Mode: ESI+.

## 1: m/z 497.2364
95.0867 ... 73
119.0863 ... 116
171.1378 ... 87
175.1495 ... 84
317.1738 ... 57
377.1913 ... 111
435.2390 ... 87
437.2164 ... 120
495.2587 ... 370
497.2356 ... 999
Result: Neutral losses: C2H4O2 to 437.2164, C6H12O6 to 317.1738. Low-mass fragments fit 119.0863 C9H11+. tR 3.9 min.

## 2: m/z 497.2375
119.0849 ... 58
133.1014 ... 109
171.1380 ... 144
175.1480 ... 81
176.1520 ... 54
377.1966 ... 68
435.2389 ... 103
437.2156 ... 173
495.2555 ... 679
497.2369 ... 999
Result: Neutral losses: C2H4O2 to 437.2156. Low-mass fragments fit 133.1014 C10H13+. tR 3.9 min.

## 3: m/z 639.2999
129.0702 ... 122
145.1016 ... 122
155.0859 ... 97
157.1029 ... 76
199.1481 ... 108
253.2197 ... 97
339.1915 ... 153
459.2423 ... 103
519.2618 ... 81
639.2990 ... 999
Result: Tentative composition C30H48NaO13+. This scan alone may not settle the call. tR 3.9 min.
Fragment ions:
- m/z 639.2990 C30H48NaO13+ precursor
- m/z 519.2618 C28H39O9+
- m/z 459.2423 C19H39O12+
- m/z 199.1481 C15H19+
- m/z 155.0859 C12H11+
- m/z 145.1016 C11H13+
- m/z 129.0702 C10H9+

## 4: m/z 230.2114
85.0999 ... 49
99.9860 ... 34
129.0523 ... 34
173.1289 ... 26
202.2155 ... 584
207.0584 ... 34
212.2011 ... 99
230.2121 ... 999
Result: The ion is C13H28NO2+. This scan alone may not settle the call. tR 3.9 min.

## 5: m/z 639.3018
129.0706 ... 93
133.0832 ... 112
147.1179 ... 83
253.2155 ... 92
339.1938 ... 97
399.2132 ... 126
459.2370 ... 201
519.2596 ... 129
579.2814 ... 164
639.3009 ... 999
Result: Tentative composition C30H48NaO13+. This scan alone may not settle the call. tR 3.9 min.
Fragment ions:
- m/z 639.3009 C30H48NaO13+ precursor
- m/z 579.2814 C30H43O11+
- m/z 459.2370 C24H36NaO7+
- m/z 399.2132 C22H32NaO5+
- m/z 339.1938 C20H28NaO3+
- m/z 253.2155 C16H29O2+
- m/z 147.1179 C11H15+
- m/z 129.0706 C10H9+

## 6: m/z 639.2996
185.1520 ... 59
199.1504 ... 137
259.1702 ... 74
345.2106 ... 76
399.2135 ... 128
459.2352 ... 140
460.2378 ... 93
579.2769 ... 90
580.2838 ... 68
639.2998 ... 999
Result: Tentative composition C30H48NaO13+. This scan alone may not settle the call. tR 4.0 min.
Fragment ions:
- m/z 639.2998 C30H48NaO13+ precursor
- m/z 580.2838 C28H45NaO11+•
- m/z 579.2769 C28H44NaO11+
- m/z 459.2352 C24H36NaO7+
- m/z 399.2135 C22H32NaO5+
- m/z 259.1702 C17H23O2+

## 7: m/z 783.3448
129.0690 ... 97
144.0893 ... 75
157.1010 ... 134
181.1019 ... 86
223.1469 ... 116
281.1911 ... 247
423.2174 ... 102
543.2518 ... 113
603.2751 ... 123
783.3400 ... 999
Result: Low-mass fragments fit 157.1010 C12H13+. tR 4.0 min.

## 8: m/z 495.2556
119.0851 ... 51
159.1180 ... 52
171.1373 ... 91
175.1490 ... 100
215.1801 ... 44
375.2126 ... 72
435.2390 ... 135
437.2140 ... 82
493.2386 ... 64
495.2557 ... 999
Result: C24H40NaO9+; most likely C24H40O9 as [M+Na]+. No structure assigned. This scan alone may not settle the call. tR 4.0 min.
Fragment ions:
- m/z 495.2557 C24H40NaO9+ precursor
- m/z 437.2140 C21H34NaO8+
- m/z 435.2390 C24H35O7+
- m/z 215.1801 C16H23+
- m/z 175.1490 C13H19+
- m/z 171.1373 C10H19O2+
- m/z 159.1180 C12H15+
- m/z 119.0851 C9H11+

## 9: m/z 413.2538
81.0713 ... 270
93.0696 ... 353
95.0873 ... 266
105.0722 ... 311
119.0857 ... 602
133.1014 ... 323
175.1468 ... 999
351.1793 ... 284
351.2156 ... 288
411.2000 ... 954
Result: Low-mass fragments fit 133.1014 C10H13+, 119.0857 C9H11+, 93.0696 C7H9+. tR 4.0 min.

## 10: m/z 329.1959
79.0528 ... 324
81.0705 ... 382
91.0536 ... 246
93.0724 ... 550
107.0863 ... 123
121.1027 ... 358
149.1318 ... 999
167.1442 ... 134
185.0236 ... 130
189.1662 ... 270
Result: Tentative composition C17H29O6+. tR 4.0 min.
Possible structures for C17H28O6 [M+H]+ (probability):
- 2-(1-adamantylmethoxy)-6-(hydroxymethyl)oxane-3,4,5-triol, OCC1OC(OCC23CC4CC(CC(C4)C2)C3)C(O)C(O)C1O, p=0.14
- C=C(C)C1CC=C(CCOC2OC(CO)C(O)C(O)C2O)CC1, p=0.04
- not listed, p=0.82
Fragment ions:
- m/z 167.1442 C11H19O+
- m/z 149.1318 C11H17+
- m/z 107.0863 C8H11+
- m/z 91.0536 C7H7+
- m/z 81.0705 C6H9+

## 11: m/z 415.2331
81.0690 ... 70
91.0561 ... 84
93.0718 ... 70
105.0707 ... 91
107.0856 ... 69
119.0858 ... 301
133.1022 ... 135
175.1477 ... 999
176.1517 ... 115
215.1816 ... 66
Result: C21H35O8+; most likely C21H34O8 as [M+H]+. No structure assigned. tR 4.0 min.
Possible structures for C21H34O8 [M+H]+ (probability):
- CC(=O)OC(C)C=CC1=C(C)CC(OC2OC(CO)C(O)C(O)C2O)CC1(C)C (in silico), p=0.11
- not listed, p=0.89
Fragment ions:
- m/z 175.1477 C13H19+
- m/z 133.1022 C10H13+
- m/z 119.0858 C9H11+
- m/z 107.0856 C8H11+
- m/z 105.0707 C8H9+
- m/z 81.0690 C6H9+

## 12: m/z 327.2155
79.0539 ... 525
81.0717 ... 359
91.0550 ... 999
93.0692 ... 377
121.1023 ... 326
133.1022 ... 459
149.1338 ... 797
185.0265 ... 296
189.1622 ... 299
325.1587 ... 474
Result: Tentative composition C18H31O5+. This scan alone may not settle the call. tR 4.0 min.

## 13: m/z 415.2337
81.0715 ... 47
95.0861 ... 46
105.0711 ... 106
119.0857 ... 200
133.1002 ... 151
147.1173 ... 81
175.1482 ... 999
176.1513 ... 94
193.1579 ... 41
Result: C21H35O8+; most likely C21H34O8 as [M+H]+. No structure assigned. tR 4.0 min.
Possible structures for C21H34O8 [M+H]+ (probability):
- CC(=O)OC(C)C=CC1=C(C)CC(OC2OC(CO)C(O)C(O)C2O)CC1(C)C (in silico), p=0.11
- not listed, p=0.89
Fragment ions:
- m/z 175.1482 C13H19+
- m/z 147.1173 C11H15+
- m/z 119.0857 C9H11+
- m/z 95.0861 C7H11+

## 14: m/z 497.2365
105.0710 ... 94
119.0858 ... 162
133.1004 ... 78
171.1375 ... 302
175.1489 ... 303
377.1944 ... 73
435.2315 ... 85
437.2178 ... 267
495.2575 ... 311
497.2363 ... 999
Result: Tentative composition C23H38NaO10+. tR 4.0 min.
Fragment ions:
- m/z 497.2363 C23H38NaO10+ precursor
- m/z 437.2178 C23H33O8+
- m/z 377.1944 C19H30NaO6+
- m/z 175.1489 C13H19+
- m/z 171.1375 C10H19O2+
- m/z 133.1004 C10H13+
- m/z 119.0858 C9H11+
- m/z 105.0710 C8H9+

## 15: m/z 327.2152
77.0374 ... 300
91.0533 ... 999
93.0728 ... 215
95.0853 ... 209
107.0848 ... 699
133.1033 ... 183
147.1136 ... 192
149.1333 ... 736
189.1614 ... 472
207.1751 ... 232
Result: Tentative composition C18H31O5+. This scan alone may not settle the call. tR 4.0 min.

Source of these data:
Source: Homo sapiens
Acquired on: maXis
Preparation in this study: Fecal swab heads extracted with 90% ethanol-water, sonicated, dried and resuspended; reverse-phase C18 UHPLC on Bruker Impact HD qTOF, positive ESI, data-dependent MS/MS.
Run details: extract: 90% ethanol-water; material: feces (swab extract)
Title: AMG Veg 500 09222016
MassIVE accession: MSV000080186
